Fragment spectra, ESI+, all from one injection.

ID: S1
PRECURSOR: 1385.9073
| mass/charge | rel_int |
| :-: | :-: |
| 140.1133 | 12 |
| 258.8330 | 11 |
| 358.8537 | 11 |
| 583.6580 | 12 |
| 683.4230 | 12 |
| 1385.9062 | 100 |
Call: Tentative composition C76H130NaO20+. A better scan would help confirm this. Retention 1256 s.

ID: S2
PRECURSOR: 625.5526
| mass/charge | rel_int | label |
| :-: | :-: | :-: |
| 70.0660 | 14 | C4H8N+ |
| 115.0355 | 6 |  |
| 115.0869 | 100 | C5H11N2O+ |
| 183.9411 | 7 |  |
| 193.0781 | 7 |  |
| 365.3180 | 31 | C22H41N2O2+ |
| 383.3285 | 8 | C22H43N2O3+ |
Call: C37H73N2O5+; most likely C37H72N2O5 as [M+H]+. No structure assigned. Retention 1245 s.
Structure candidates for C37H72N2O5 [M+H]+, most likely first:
  Ornithine-containing lipid, CC(C)CCCCCCCCCCCC(=O)OC(CCCCCCCCCCCC(C)C)CC(=O)NC(CCCN)C(=O)O 19%
  CCCCCCCCCCCCCCC(CC(=O)NC(CCCN)C(=O)O)OC(=O)CCCCCCCCCCCC(C)C (in silico) 5%
  none of these 76%

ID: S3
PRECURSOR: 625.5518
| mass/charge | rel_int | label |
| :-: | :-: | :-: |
| 70.0659 | 28 | C4H8N+ |
| 115.0871 | 100 | C5H11N2O+ |
| 301.8870 | 5 |  |
| 347.3043 | 8 |  |
| 357.3101 | 5 |  |
| 365.3175 | 31 | C22H41N2O2+ |
| 383.3286 | 20 | C22H43N2O3+ |
| 391.3594 | 6 | C26H47O2+ |
| 412.7050 | 6 |  |
Call: C37H73N2O5+; most likely C37H72N2O5 as [M+H]+. No structure assigned. Retention 1194 s.
Structure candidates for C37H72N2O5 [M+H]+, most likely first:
  Ornithine-containing lipid, CC(C)CCCCCCCCCCCC(=O)OC(CCCCCCCCCCCC(C)C)CC(=O)NC(CCCN)C(=O)O 19%
  CCCCCCCCCCCCCCC(CC(=O)NC(CCCN)C(=O)O)OC(=O)CCCCCCCCCCCC(C)C (in silico) 5%
  none of these 76%

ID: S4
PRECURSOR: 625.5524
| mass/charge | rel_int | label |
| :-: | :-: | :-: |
| 70.0658 | 10 | C4H8N+ |
| 92.1048 | 19 |  |
| 115.0871 | 100 | C5H11N2O+ |
| 126.8895 | 6 |  |
| 283.2643 | 7 | C18H35O2+ |
| 365.3161 | 29 | C22H41N2O2+ |
| 366.3030 | 6 | C22H40NO3+ |
| 383.3252 | 8 |  |
| 384.3318 | 8 |  |
| 625.5499 | 6 | precursor |
Call: C37H73N2O5+; most likely C37H72N2O5 as [M+H]+. No structure assigned. Likely class: Carboxylic acids and derivatives. Retention 1202 s.
Structure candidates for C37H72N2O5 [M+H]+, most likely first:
  Ornithine-containing lipid, CC(C)CCCCCCCCCCCC(=O)OC(CCCCCCCCCCCC(C)C)CC(=O)NC(CCCN)C(=O)O 19%
  CCCCCCCCCCCCCCC(CC(=O)NC(CCCN)C(=O)O)OC(=O)CCCCCCCCCCCC(C)C (in silico) 5%
  none of these 76%

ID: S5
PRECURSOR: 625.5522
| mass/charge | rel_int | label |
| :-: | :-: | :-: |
| 70.0659 | 24 | C4H8N+ |
| 115.0870 | 100 | C5H11N2O+ |
| 334.2904 | 6 |  |
| 347.3036 | 5 |  |
| 351.3016 | 6 | C21H39N2O2+ |
| 365.3152 | 26 |  |
| 366.3161 | 6 |  |
| 383.3275 | 19 | C22H43N2O3+ |
| 384.3356 | 6 |  |
| 599.2888 | 6 |  |
Call: C37H73N2O5+; most likely C37H72N2O5 as [M+H]+. No structure assigned. Retention 1215 s.
Structure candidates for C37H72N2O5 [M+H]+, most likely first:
  Ornithine-containing lipid, CC(C)CCCCCCCCCCCC(=O)OC(CCCCCCCCCCCC(C)C)CC(=O)NC(CCCN)C(=O)O 19%
  CCCCCCCCCCCCCCC(CC(=O)NC(CCCN)C(=O)O)OC(=O)CCCCCCCCCCCC(C)C (in silico) 5%
  none of these 76%

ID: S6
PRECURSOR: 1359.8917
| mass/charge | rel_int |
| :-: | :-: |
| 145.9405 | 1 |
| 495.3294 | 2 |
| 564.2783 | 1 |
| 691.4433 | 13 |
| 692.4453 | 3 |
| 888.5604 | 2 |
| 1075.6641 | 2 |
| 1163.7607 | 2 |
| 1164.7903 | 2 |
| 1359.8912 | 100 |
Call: Tentative composition C74H128NaO20+. A better scan would help confirm this. Retention 1259 s.

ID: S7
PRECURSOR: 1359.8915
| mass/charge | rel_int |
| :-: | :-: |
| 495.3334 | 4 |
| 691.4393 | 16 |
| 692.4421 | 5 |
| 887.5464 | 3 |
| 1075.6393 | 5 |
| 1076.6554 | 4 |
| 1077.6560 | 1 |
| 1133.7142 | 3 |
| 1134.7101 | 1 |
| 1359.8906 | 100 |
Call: Tentative composition C74H128NaO20+. Retention 1227 s.

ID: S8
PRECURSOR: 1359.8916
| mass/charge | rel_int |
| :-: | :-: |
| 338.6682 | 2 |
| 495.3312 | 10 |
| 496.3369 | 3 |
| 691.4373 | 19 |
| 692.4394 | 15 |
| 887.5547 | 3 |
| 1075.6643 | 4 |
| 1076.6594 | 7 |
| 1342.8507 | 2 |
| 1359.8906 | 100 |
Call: Tentative composition C74H128NaO20+. Retention 1230 s.

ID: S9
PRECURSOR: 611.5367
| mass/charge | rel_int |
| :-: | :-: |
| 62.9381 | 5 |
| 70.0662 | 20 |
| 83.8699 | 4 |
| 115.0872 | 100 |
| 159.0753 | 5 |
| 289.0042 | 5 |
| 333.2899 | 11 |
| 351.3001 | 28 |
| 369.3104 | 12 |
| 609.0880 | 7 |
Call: Fragments with one fitting formula: 115.0872 C5H11N2O+. Formula: undetermined. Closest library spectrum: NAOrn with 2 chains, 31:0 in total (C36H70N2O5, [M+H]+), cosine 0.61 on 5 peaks; too weak to name it. Retention 1211 s.

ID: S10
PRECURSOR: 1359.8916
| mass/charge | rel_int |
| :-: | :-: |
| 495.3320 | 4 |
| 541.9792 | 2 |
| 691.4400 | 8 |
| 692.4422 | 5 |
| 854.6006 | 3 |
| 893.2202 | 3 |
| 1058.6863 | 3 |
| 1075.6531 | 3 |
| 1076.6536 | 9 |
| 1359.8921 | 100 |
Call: Tentative composition C74H128NaO20+. Retention 1199 s.

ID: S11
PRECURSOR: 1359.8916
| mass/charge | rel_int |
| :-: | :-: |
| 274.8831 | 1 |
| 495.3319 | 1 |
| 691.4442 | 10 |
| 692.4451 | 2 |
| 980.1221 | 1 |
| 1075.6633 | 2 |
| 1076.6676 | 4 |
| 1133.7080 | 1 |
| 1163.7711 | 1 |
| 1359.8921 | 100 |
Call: Tentative composition C74H128NaO20+. Retention 1257 s.

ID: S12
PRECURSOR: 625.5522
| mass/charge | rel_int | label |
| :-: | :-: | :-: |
| 70.0660 | 19 | C4H8N+ |
| 86.9568 | 4 |  |
| 98.1104 | 4 |  |
| 115.0870 | 100 | C5H11N2O+ |
| 119.1557 | 5 |  |
| 236.2858 | 4 |  |
| 351.3005 | 6 | C21H39N2O2+ |
| 365.3169 | 28 | C22H41N2O2+ |
| 366.3181 | 10 |  |
| 383.3294 | 9 | C22H43N2O3+ |
Call: C37H73N2O5+; most likely C37H72N2O5 as [M+H]+. No structure assigned. Likely class: Carboxylic acids and derivatives. Retention 1226 s.
Structure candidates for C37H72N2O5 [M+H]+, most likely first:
  Ornithine-containing lipid, CC(C)CCCCCCCCCCCC(=O)OC(CCCCCCCCCCCC(C)C)CC(=O)NC(CCCN)C(=O)O 19%
  CCCCCCCCCCCCCCC(CC(=O)NC(CCCN)C(=O)O)OC(=O)CCCCCCCCCCCC(C)C (in silico) 5%
  none of these 76%

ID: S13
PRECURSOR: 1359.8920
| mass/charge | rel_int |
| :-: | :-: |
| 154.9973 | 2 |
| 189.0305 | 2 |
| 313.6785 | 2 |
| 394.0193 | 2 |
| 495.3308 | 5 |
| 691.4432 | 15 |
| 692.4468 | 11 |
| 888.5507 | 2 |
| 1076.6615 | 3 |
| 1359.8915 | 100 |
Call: Tentative composition C74H128NaO20+. Retention 1209 s.

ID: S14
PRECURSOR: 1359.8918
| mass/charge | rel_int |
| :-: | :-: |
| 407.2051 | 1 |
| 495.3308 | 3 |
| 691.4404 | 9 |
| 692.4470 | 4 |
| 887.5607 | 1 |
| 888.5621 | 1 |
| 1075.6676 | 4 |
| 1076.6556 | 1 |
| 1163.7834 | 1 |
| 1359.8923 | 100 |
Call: Tentative composition C74H128NaO20+. Retention 1215 s.

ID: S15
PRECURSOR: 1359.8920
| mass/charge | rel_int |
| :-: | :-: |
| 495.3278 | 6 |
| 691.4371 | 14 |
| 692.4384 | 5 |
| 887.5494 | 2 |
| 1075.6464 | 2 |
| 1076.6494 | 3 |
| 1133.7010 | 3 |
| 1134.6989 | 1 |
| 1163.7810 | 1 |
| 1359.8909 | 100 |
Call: Tentative composition C74H128NaO20+. Retention 1217 s.

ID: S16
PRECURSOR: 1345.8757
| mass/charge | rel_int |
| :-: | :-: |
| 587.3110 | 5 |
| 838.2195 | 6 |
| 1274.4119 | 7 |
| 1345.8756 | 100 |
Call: Tentative composition C73H126NaO20+. A better scan would help confirm this. Retention 1192 s.

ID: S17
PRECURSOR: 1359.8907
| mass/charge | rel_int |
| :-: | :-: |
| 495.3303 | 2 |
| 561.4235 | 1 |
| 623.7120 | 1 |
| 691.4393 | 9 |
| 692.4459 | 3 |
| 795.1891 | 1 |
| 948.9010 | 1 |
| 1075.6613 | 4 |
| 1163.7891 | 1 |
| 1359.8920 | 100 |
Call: Tentative composition C74H128NaO20+. Retention 1194 s.

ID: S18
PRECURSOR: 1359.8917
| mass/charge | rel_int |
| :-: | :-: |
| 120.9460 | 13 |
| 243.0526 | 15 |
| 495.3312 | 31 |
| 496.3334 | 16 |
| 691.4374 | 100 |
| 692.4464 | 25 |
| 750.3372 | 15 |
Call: Tentative composition C74H128NaO20+. A better scan would help confirm this. Much of the strong signal is not assigned to this ion. Retention 1254 s.

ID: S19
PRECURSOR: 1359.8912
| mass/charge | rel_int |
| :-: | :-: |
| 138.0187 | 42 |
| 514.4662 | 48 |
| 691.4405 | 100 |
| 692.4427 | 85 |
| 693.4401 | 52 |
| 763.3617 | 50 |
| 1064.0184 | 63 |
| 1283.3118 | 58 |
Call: Tentative composition C74H128NaO20+. Much of the strong signal is not assigned to this ion. Retention 1199 s.

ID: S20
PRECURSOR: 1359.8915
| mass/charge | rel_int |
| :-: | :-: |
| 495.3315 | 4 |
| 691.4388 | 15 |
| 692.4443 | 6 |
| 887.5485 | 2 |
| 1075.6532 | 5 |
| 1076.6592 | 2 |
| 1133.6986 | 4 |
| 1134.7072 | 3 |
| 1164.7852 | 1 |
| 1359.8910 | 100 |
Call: Tentative composition C74H128NaO20+. Retention 1248 s.

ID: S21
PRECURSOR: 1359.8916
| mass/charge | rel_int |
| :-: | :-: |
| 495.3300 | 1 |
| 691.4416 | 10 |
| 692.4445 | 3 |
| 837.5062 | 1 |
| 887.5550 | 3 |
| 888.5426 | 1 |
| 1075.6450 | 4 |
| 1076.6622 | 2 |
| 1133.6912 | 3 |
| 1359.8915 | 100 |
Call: Tentative composition C74H128NaO20+. Retention 1226 s.

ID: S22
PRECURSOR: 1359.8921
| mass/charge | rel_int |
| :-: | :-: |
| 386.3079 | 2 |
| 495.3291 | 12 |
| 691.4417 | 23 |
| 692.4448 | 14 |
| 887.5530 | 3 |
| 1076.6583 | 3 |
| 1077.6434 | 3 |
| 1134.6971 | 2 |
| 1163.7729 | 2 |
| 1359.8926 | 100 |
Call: Tentative composition C74H128NaO20+. Retention 1251 s.

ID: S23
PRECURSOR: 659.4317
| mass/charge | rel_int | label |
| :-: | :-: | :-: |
| 89.0605 | 14 |  |
| 92.1051 | 35 |  |
| 109.1017 | 100 | C8H13+ |
| 110.1048 | 10 |  |
| 133.1010 | 8 | C10H13+ |
| 135.0810 | 8 | C9H11O+ |
| 147.0807 | 11 | C10H11O+ |
| 157.1015 | 8 | C12H13+ |
| 199.1487 | 8 | C15H19+ |
| 335.1806 | 11 | C26H23+ |
Call: C42H59O6+; most likely C42H58O6 as [M+H]+. No structure assigned. Retention 1256 s.
Structure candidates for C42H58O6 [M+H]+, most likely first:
  Fucoxanthin, CC(=O)OC1CC(C)(C)C(=C=CC(C)=CC=CC(C)=CC=CC=C(C)C=CC=C(C)C(=O)CC23OC2(C)CC(O)CC3(C)C)C(C)(O)C1 30%
  none of these 70%

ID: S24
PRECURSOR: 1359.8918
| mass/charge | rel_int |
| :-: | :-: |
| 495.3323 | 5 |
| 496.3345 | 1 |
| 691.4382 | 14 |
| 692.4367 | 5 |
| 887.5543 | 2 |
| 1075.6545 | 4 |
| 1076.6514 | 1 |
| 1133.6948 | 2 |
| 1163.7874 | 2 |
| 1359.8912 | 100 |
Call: Tentative composition C74H128NaO20+. Retention 1237 s.

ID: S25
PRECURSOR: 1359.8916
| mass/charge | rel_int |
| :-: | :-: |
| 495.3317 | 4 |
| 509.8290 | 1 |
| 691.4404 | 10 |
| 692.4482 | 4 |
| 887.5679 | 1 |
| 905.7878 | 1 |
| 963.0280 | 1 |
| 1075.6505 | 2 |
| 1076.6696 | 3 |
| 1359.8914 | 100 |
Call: Tentative composition C74H128NaO20+. Retention 1196 s.

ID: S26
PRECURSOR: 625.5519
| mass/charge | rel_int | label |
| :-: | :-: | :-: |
| 70.0660 | 28 | C4H8N+ |
| 92.1050 | 18 |  |
| 115.0870 | 100 | C5H11N2O+ |
| 280.0941 | 4 |  |
| 283.2632 | 6 | C18H35O2+ |
| 347.3022 | 8 |  |
| 351.3014 | 7 | C21H39N2O2+ |
| 365.3173 | 29 | C22H41N2O2+ |
| 383.3272 | 19 | C22H43N2O3+ |
| 532.7570 | 5 |  |
Call: C37H73N2O5+; most likely C37H72N2O5 as [M+H]+. No structure assigned. Retention 1204 s.
Structure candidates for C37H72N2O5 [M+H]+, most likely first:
  Ornithine-containing lipid, CC(C)CCCCCCCCCCCC(=O)OC(CCCCCCCCCCCC(C)C)CC(=O)NC(CCCN)C(=O)O 19%
  CCCCCCCCCCCCCCC(CC(=O)NC(CCCN)C(=O)O)OC(=O)CCCCCCCCCCCC(C)C (in silico) 5%
  none of these 76%

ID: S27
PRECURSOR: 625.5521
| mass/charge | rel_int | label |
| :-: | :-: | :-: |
| 70.0660 | 20 | C4H8N+ |
| 115.0870 | 100 | C5H11N2O+ |
| 316.7259 | 5 |  |
| 347.3082 | 6 |  |
| 365.3159 | 39 |  |
| 383.3281 | 20 | C22H43N2O3+ |
Call: C37H73N2O5+; most likely C37H72N2O5 as [M+H]+. No structure assigned. Retention 1236 s.
Structure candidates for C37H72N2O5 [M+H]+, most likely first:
  Ornithine-containing lipid, CC(C)CCCCCCCCCCCC(=O)OC(CCCCCCCCCCCC(C)C)CC(=O)NC(CCCN)C(=O)O 19%
  CCCCCCCCCCCCCCC(CC(=O)NC(CCCN)C(=O)O)OC(=O)CCCCCCCCCCCC(C)C (in silico) 5%
  none of these 76%

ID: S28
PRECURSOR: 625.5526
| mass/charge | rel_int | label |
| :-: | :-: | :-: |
| 59.0667 | 4 |  |
| 70.0658 | 28 | C4H8N+ |
| 115.0871 | 100 | C5H11N2O+ |
| 227.9654 | 5 |  |
| 233.0530 | 5 |  |
| 286.7164 | 5 |  |
| 326.2727 | 6 |  |
| 347.3075 | 6 |  |
| 365.3194 | 35 | C22H41N2O2+ |
| 462.4670 | 5 | C31H60NO+ |
Call: C37H73N2O5+; most likely C37H72N2O5 as [M+H]+. No structure assigned. Retention 1234 s.
Structure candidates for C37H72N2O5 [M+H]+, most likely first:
  Ornithine-containing lipid, CC(C)CCCCCCCCCCCC(=O)OC(CCCCCCCCCCCC(C)C)CC(=O)NC(CCCN)C(=O)O 19%
  CCCCCCCCCCCCCCC(CC(=O)NC(CCCN)C(=O)O)OC(=O)CCCCCCCCCCCC(C)C (in silico) 5%
  none of these 76%

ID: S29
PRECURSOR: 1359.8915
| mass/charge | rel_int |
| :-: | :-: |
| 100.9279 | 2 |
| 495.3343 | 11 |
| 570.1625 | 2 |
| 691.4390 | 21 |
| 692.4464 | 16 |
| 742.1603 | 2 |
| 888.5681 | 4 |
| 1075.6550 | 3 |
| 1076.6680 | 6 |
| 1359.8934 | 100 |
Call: Tentative composition C74H128NaO20+. Retention 1219 s.

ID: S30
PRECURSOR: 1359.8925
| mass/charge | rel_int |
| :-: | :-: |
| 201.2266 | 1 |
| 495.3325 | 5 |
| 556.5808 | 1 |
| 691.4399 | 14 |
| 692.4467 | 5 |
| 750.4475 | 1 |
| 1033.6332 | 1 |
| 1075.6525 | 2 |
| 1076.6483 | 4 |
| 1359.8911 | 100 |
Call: Tentative composition C74H128NaO20+. Retention 1206 s.

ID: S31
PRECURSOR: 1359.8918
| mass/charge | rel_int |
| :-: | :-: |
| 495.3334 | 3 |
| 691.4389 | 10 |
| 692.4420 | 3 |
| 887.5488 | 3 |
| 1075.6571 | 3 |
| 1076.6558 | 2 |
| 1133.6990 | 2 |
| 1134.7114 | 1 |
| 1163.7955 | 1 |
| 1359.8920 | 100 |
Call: Tentative composition C74H128NaO20+. Retention 1247 s.

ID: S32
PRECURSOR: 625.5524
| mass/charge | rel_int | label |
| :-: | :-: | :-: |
| 70.0660 | 11 | C4H8N+ |
| 115.0870 | 100 | C5H11N2O+ |
| 283.1155 | 5 |  |
| 347.3047 | 6 |  |
| 365.3150 | 27 |  |
| 383.3282 | 7 | C22H43N2O3+ |
Call: C37H73N2O5+; most likely C37H72N2O5 as [M+H]+. No structure assigned. Likely class: Carboxylic acids and derivatives. Retention 1212 s.
Structure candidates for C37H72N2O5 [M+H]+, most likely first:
  Ornithine-containing lipid, CC(C)CCCCCCCCCCCC(=O)OC(CCCCCCCCCCCC(C)C)CC(=O)NC(CCCN)C(=O)O 19%
  CCCCCCCCCCCCCCC(CC(=O)NC(CCCN)C(=O)O)OC(=O)CCCCCCCCCCCC(C)C (in silico) 5%
  none of these 76%

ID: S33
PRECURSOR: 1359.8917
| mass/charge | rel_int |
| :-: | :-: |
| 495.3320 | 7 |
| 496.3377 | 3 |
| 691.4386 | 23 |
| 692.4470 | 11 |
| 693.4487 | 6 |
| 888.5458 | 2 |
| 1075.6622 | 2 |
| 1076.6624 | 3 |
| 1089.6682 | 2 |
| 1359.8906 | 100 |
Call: Tentative composition C74H128NaO20+. Retention 1240 s.

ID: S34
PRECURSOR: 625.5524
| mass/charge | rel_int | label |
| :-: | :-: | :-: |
| 70.0660 | 11 | C4H8N+ |
| 111.1173 | 7 | C8H15+ |
| 115.0869 | 100 | C5H11N2O+ |
| 162.9657 | 6 |  |
| 286.0964 | 8 |  |
| 305.9376 | 6 |  |
| 347.3045 | 14 |  |
| 365.3185 | 45 | C22H41N2O2+ |
| 383.3266 | 10 |  |
| 444.9871 | 8 |  |
Call: C37H73N2O5+; most likely C37H72N2O5 as [M+H]+. No structure assigned. Retention 1247 s.
Structure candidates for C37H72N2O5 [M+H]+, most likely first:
  Ornithine-containing lipid, CC(C)CCCCCCCCCCCC(=O)OC(CCCCCCCCCCCC(C)C)CC(=O)NC(CCCN)C(=O)O 19%
  CCCCCCCCCCCCCCC(CC(=O)NC(CCCN)C(=O)O)OC(=O)CCCCCCCCCCCC(C)C (in silico) 5%
  none of these 76%

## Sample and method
Sample origin: Theonella swinhoei
Acquired on: Q Exactive
Preparation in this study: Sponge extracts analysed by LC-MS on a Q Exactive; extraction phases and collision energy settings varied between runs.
Study: Theonella swinhoei (white chemotype)
